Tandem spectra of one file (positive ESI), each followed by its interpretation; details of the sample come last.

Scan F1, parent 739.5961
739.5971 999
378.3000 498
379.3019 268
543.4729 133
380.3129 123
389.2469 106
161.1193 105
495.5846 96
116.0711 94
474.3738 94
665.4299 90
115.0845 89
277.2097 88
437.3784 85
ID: By mass alone: 116.0711 C5H10NO2+. Observed at 9.8 min.

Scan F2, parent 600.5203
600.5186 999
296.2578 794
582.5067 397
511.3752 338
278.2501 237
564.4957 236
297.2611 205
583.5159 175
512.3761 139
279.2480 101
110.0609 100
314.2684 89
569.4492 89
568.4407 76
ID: Best ion formula, uncertain: C35H70NO6+. Observed at 9.9 min.
Peaks:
- 600.5186 C35H70NO6+ precursor
- 582.5067 C35H68NO5+ loss of H2O
- 314.2684 C18H36NO3+
- 296.2578 C18H34NO2+
- 110.0609 C6H8NO+

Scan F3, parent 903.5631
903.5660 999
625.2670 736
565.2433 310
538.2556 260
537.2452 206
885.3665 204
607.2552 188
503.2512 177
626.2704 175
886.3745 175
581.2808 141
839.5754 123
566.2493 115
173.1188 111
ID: Best ion formula, uncertain: C55H75N4O7+. Likely class: Tetrapyrroles and derivatives. Observed at 9.9 min.
Ranked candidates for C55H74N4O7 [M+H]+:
- C=Cc1c(C)c2cc3nc(c4c5nc(cc6[nH]c(cc1[nH]2)c(C)c6CC)C(C)=C5C(=O)OC4(O)C(=O)OC)C(CCC(=O)OCC=C(C)CCCC(C)CCCC(C)CCCC(C)C)C3C (0.08)
- COC(=O)C1C(=O)c2c(C)c3cc4nc(cc5nc(cc6[nH]c(c1c2[nH]3)C(CCC(=O)OCC=C(C)CCCC(C)CCCC(C)CCCC(C)C)C6C)C(C)=C5C(C)=O)C(C)C4=CCO (in silico) (0.03)
- something else (0.89)
Peaks:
- 903.5660 C55H75N4O7+ precursor
- 625.2670 C35H37N4O7+
- 607.2552 C35H35N4O6+
- 565.2433 C33H33N4O5+
- 538.2556 C29H36N3O7+
- 537.2452 C29H35N3O7+•
- 503.2512 C25H35N4O7+

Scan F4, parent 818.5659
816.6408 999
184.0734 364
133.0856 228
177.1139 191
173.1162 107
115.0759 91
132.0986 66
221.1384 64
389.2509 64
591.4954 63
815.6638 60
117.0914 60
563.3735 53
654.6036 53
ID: By mass alone: 117.0914 C6H13O2+, 115.0759 C6H11O2+. Observed at 9.9 min.

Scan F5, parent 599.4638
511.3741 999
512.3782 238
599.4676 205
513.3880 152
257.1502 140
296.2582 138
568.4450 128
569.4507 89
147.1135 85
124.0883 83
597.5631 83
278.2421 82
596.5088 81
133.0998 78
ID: Tentative formulas, best first: C33H63N2O7+ 0.25. Observed at 10.0 min.

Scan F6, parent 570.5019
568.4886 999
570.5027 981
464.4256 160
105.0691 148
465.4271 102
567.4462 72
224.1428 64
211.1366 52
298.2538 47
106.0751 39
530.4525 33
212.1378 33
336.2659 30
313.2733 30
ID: Tentative formulas, best first: C41H64N+ 0.14. Observed at 10.3 min.

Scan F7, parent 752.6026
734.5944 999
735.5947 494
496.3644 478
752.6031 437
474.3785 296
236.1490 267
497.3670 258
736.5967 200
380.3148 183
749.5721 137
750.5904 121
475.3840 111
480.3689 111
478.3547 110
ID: Best ion formula, uncertain: C44H82NO8+. Observed at 10.4 min.
Peaks:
- 752.6031 C44H82NO8+ precursor
- 734.5944 C44H80NO7+ loss of H2O
- 496.3644 C28H50NO6+
- 480.3689 C28H50NO5+
- 478.3547 C28H48NO5+
- 474.3785 C26H52NO6+
- 380.3148 C23H42NO3+
- 236.1490 C10H22NO5+

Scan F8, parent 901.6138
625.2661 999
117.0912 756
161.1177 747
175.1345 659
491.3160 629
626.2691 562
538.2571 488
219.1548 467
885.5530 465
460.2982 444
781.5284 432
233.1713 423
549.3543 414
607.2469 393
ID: By mass alone: 161.1177 C8H17O3+, 117.0912 C6H13O2+. Observed at 10.4 min.

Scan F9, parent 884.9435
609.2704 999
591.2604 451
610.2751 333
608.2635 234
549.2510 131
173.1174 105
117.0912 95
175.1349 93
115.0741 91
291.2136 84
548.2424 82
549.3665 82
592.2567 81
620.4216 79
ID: By mass alone: 173.1174 C9H17O3+, 117.0912 C6H13O2+. Observed at 10.4 min.

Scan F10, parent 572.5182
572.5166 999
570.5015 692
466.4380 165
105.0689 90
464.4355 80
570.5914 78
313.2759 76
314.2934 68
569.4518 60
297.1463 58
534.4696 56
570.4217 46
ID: Tentative formulas, best first: C41H66N+ 0.09. Observed at 10.9 min.

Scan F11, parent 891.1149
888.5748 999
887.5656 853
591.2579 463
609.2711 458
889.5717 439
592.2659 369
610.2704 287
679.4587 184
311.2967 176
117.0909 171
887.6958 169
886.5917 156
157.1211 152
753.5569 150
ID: By mass alone: 117.0909 C6H13O2+. Observed at 11.0 min.

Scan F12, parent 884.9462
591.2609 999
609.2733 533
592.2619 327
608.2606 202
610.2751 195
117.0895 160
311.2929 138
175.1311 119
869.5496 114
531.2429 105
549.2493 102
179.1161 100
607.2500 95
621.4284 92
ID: No confident match or formula. Observed at 11.0 min.

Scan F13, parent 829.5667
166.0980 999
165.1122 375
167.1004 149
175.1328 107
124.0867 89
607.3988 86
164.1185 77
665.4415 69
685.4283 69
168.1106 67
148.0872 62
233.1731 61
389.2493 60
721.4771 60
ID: By mass alone: 165.1122 C7H17O4+, 124.0867 C6H10N3+. Observed at 11.2 min.

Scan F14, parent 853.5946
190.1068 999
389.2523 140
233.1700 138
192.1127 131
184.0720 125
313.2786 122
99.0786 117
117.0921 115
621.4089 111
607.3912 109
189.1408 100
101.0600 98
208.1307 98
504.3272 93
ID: By mass alone: 101.0600 C5H9O2+. Observed at 11.2 min.

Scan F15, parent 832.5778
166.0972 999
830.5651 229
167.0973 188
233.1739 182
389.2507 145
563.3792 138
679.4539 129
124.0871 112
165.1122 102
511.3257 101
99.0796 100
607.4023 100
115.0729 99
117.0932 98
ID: By mass alone: 166.0972 C8H12N3O+, 124.0871 C6H10N3+. Observed at 11.2 min.

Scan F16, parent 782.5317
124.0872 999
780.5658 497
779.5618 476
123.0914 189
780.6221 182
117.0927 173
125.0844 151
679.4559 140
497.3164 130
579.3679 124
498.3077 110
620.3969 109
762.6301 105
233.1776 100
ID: By mass alone: 124.0872 C6H10N3+, 123.0914 C7H11N2+. Observed at 11.4 min.

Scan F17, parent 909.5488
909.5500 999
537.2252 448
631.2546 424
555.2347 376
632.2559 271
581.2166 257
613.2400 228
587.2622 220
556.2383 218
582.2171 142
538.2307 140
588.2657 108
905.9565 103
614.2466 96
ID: Best ion formula, uncertain: C55H74N4NaO6+. Another ion of the same compound would help confirm this. Observed at 11.4 min.
Peaks:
- 909.5500 C55H74N4NaO6+ precursor
- 613.2400 C35H34N4NaO5+
- 587.2622 C34H36N4NaO4+
- 581.2166 C34H30N4NaO4+

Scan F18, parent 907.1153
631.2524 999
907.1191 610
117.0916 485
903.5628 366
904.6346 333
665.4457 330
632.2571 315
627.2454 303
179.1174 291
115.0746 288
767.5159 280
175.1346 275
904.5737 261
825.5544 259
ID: By mass alone: 117.0916 C6H13O2+. Observed at 11.6 min.

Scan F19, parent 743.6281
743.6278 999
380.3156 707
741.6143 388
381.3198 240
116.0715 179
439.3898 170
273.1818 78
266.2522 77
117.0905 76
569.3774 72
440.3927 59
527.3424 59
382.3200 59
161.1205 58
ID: Unassigned. Observed at 12.1 min.

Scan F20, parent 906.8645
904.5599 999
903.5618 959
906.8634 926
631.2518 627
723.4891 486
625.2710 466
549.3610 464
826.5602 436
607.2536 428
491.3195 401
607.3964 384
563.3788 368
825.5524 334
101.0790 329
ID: No confident match or formula. Observed at 12.2 min.

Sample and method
Organism: Cyanobacteria
Mass spectrometer: maXis
Study: Cyanobacteria Plate 32 33 34
Tags: cyanobacterial extracts
